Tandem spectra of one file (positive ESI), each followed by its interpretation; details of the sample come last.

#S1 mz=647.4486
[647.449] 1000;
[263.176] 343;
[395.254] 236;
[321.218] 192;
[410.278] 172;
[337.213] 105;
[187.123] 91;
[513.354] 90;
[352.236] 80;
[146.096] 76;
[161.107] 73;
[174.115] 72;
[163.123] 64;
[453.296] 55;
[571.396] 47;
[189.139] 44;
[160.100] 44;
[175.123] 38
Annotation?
By mass alone: 163.123 C10H15N2+, 161.107 C10H13N2+, 146.096 C10H12N+. No confident formula. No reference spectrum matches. It comes off at 6.4 min.

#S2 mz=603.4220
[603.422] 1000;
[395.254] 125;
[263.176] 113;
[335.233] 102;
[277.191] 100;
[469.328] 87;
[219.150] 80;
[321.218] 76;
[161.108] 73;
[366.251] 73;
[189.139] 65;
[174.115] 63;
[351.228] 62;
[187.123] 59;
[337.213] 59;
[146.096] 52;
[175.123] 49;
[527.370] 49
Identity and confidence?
By mass alone: 161.108 C10H13N2+, 146.096 C10H12N+. No confident formula. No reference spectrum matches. It comes off at 6.4 min.

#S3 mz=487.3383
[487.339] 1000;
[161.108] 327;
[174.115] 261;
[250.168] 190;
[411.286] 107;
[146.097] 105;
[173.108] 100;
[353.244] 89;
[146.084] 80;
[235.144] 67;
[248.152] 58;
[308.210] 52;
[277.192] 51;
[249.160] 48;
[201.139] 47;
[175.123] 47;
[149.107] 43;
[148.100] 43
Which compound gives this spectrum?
By mass alone: 173.108 C11H13N2+, 161.108 C10H13N2+, 149.107 C9H13N2+, 146.097 C10H12N+. Formula candidates: C25H47N2O7+ (88% of fragment height). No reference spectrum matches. It comes off at 6.4 min.

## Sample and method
Source given for the study: environmental samples
MS platform: Q Exactive
Study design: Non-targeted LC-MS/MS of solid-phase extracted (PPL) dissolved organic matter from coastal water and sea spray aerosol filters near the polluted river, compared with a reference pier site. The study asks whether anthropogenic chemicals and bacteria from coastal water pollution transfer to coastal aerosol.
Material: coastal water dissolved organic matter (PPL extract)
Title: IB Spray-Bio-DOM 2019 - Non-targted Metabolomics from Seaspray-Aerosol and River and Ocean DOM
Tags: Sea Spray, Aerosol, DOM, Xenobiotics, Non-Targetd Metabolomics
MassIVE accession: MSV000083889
